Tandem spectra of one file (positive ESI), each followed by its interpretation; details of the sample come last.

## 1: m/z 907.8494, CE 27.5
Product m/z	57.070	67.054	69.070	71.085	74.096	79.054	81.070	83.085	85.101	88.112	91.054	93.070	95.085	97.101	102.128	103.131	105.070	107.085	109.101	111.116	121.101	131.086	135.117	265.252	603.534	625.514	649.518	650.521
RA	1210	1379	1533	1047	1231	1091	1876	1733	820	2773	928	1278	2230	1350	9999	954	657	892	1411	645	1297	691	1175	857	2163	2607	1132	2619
Tentative composition C57H112NO6+. The selected precursor is its M+1 isotope peak. Confidence 0.82. The spectrum may be mixed. It comes off at 24.5 min.

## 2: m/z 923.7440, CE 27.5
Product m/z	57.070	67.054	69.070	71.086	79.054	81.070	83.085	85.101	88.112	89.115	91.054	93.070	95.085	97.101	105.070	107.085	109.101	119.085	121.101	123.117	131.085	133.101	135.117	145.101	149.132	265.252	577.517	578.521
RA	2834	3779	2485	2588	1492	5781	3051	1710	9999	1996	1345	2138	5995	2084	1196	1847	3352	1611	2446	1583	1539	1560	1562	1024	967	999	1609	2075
label	C4H9+	C5H7+	C5H9+	C5H11+	C6H7+	C6H9+	C6H11+	C6H13+	-	-	C7H7+	C7H9+	C7H11+	C7H13+	C8H9+	C8H11+	C8H13+	C9H11+	C9H13+	C9H15+	C10H11+	C10H13+	C10H15+	C11H13+	C11H17+	C18H33O+	C37H69O4+	-
Composition C57H104KO6+; not identified further. Likely class: Glycerolipids. This ion alone may not settle the call. Confidence 0.98. The spectrum may be mixed. It comes off at 24.5 min.

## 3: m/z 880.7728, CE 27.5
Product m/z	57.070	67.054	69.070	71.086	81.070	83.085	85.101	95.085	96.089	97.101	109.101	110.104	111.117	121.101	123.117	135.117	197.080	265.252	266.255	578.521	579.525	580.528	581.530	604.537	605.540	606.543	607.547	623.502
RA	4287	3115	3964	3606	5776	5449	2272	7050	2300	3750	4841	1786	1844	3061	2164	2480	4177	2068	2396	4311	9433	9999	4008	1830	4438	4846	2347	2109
Small ions: 135.117 C10H15+, 123.117 C9H15+, 121.101 C9H13+, 111.117 C8H15+, 109.101 C8H13+, 97.101 C7H13+, 95.085 C7H11+, 85.101 C6H13+, 83.085 C6H11+, 81.070 C6H9+, 71.086 C5H11+, 69.070 C5H9+, 67.054 C5H7+, 57.070 C4H9+. The spectrum may be mixed. It comes off at 24.5 min.

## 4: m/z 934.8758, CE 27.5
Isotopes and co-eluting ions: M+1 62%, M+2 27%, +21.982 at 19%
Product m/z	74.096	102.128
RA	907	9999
Small ions: 102.128 C6H16N+, 74.096 C4H12N+. It comes off at 24.5 min.

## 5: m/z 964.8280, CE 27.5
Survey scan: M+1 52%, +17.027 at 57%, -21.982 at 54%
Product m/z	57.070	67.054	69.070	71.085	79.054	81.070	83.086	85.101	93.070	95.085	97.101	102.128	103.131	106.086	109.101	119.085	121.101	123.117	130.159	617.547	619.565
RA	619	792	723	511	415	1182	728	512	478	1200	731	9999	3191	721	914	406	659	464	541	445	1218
label	C4H9+	C5H7+	C5H9+	C5H11+	C6H7+	C6H9+	C6H11+	C6H13+	C7H9+	C7H11+	C7H13+	-	-	-	C8H13+	C9H11+	C9H13+	C9H15+	-	-	C40H75O4+
Composition C62H110NO6+; not identified further. Likely class: Glycerolipids. A better scan would help confirm this. Confidence 0.97. It comes off at 24.5 min.

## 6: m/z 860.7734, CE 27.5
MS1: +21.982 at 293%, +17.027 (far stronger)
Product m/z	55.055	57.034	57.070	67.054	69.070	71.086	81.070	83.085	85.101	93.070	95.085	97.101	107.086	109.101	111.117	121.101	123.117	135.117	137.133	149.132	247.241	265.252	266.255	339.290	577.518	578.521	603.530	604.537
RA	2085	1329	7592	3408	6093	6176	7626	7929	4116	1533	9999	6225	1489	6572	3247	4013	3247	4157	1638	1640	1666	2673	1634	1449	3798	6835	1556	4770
Tentative composition C55H103O6+. It comes off at 24.5 min.

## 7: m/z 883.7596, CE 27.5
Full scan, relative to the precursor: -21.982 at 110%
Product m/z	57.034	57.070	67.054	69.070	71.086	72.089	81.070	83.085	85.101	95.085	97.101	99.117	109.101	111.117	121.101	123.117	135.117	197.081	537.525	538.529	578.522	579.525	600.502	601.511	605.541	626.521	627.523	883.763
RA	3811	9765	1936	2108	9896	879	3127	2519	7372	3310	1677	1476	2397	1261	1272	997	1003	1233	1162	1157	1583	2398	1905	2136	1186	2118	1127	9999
Small ions: 135.117 C10H15+, 123.117 C9H15+, 121.101 C9H13+, 111.117 C8H15+, 109.101 C8H13+, 99.117 C7H15+, 97.101 C7H13+, 95.085 C7H11+, 85.101 C6H13+, 83.085 C6H11+, 81.070 C6H9+, 71.086 C5H11+, 69.070 C5H9+, 67.054 C5H7+, 57.070 C4H9+, 57.034 C3H5O+. It comes off at 24.5 min.

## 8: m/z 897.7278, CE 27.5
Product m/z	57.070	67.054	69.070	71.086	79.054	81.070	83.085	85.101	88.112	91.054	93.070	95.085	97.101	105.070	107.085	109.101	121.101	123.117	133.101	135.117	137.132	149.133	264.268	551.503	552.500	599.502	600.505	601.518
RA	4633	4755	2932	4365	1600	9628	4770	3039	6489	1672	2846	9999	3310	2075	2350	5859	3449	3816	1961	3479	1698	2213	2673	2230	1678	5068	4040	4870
label	C4H9+	C5H7+	C5H9+	C5H11+	C6H7+	C6H9+	C6H11+	C6H13+	-	C7H7+	C7H9+	C7H11+	C7H13+	C8H9+	C8H11+	C8H13+	C9H13+	C9H15+	C10H13+	C10H15+	C10H17+	C11H17+	-	C35H67O4+	-	C39H67O4+	-	C39H69O4+
Tentative composition C55H102KO6+. It comes off at 24.5 min.

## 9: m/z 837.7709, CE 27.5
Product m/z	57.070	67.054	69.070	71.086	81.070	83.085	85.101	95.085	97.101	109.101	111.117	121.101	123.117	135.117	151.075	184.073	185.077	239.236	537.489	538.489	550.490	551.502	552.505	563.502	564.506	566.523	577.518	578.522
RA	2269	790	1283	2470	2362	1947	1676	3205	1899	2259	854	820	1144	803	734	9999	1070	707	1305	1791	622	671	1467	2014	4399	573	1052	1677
Small ions: 135.117 C10H15+, 123.117 C9H15+, 121.101 C9H13+, 111.117 C8H15+, 109.101 C8H13+, 97.101 C7H13+, 95.085 C7H11+, 85.101 C6H13+, 83.085 C6H11+, 81.070 C6H9+, 71.086 C5H11+, 69.070 C5H9+, 67.054 C5H7+, 57.070 C4H9+. It comes off at 24.5 min.

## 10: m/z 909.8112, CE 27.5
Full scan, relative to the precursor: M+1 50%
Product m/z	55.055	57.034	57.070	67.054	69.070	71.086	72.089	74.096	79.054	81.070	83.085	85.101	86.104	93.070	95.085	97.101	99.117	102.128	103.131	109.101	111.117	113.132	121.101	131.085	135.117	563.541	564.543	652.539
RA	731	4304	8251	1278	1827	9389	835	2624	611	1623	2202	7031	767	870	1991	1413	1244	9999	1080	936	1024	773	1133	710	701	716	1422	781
Tentative composition C59H106NO5+. The selected precursor is its M+1 isotope peak. Confidence 0.80. It comes off at 24.6 min.

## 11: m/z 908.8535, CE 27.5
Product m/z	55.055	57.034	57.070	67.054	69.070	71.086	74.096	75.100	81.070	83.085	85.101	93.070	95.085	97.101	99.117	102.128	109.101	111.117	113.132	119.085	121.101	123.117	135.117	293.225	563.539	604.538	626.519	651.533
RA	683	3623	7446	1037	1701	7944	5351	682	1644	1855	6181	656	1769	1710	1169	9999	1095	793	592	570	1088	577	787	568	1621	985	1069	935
Tentative composition C57H112NO6+. The selected precursor is its M+2 isotope peak. Confidence 0.59. The spectrum may be mixed. It comes off at 24.6 min.

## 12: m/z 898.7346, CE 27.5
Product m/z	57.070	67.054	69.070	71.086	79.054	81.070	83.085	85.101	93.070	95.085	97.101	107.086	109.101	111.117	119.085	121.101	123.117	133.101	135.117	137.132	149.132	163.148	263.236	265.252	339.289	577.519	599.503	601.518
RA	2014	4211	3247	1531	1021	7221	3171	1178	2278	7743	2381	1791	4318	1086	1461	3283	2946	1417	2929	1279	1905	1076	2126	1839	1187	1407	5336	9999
Small ions: 163.148 C12H19+, 149.132 C11H17+, 137.132 C10H17+, 135.117 C10H15+, 133.101 C10H13+, 123.117 C9H15+, 121.101 C9H13+, 119.085 C9H11+, 111.117 C8H15+, 109.101 C8H13+, 107.086 C8H11+, 97.101 C7H13+, 95.085 C7H11+, 93.070 C7H9+, 85.101 C6H13+, 83.085 C6H11+, 81.070 C6H9+, 79.054 C6H7+, 71.086 C5H11+, 69.070 C5H9+, 67.054 C5H7+, 57.070 C4H9+. The spectrum may be mixed. It comes off at 24.6 min.

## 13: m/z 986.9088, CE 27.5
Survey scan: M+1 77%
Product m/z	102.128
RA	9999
Tentative composition C63H120NO6+. Confidence 0.83. It comes off at 24.6 min.

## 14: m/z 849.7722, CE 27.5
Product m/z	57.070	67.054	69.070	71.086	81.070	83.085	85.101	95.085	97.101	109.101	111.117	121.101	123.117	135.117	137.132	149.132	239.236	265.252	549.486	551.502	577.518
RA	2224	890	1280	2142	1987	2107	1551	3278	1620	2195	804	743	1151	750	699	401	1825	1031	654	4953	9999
Tentative composition C53H102NO6+. It comes off at 24.6 min.

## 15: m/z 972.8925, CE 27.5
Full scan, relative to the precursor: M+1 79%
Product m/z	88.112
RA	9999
Tentative composition C62H118NO6+. A better scan would help confirm this. Confidence 0.69. It comes off at 24.6 min.

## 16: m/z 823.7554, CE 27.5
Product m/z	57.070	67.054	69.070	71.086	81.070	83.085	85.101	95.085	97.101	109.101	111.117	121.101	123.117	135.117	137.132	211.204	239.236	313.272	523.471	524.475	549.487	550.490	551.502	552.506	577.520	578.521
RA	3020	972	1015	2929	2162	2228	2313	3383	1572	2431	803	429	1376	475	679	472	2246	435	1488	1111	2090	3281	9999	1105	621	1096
Tentative composition C51H100NO6+. It comes off at 24.6 min.

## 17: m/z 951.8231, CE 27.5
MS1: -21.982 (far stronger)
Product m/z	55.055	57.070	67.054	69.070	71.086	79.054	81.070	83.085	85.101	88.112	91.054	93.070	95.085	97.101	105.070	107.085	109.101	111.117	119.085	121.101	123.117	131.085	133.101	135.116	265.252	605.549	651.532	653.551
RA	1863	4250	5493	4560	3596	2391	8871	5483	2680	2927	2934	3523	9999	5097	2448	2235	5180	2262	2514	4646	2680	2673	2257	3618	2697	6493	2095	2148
Composition C61H108NO6+; not identified further. The selected precursor is its M+1 isotope peak. Confidence 0.98. It comes off at 24.6 min.

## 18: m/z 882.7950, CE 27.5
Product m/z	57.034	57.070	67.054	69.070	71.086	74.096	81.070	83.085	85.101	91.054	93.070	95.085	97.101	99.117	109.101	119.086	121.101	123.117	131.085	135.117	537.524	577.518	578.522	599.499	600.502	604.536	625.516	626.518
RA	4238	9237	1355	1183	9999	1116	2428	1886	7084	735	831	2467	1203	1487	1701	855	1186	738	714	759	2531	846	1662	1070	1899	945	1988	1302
Small ions: 135.117 C10H15+, 131.085 C10H11+, 123.117 C9H15+, 121.101 C9H13+, 119.086 C9H11+, 109.101 C8H13+, 99.117 C7H15+, 97.101 C7H13+, 95.085 C7H11+, 93.070 C7H9+, 91.054 C7H7+, 85.101 C6H13+, 83.085 C6H11+, 81.070 C6H9+, 74.096 C4H12N+, 71.086 C5H11+, 69.070 C5H9+, 67.054 C5H7+, 57.070 C4H9+, 57.034 C3H5O+. The spectrum may be mixed. It comes off at 24.6 min.

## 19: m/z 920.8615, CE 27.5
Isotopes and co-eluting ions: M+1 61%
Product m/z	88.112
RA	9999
Composition C58H114NO6+; not identified further. Likely class: Glycerolipids. Confidence 0.90. It comes off at 24.6 min.

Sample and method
MS platform: Thermo Q Exactive Orbitrap
Study design: Heart lipidomics of wild type and CHCHD10 S55L heterozygous knock-in mice fed a control or high fat diet from in utero until 75 days. The study tests how high fat diet alters the heart lipid profile in mutant versus wild type mice.
Sample: run type: pooled QC; method: positive mode; genotype: WT; chromatography: Reversed phase; Imtakt Cadenza CD-C18 (150 x 2.1mm, 3um); treatment: Control Diet
Study: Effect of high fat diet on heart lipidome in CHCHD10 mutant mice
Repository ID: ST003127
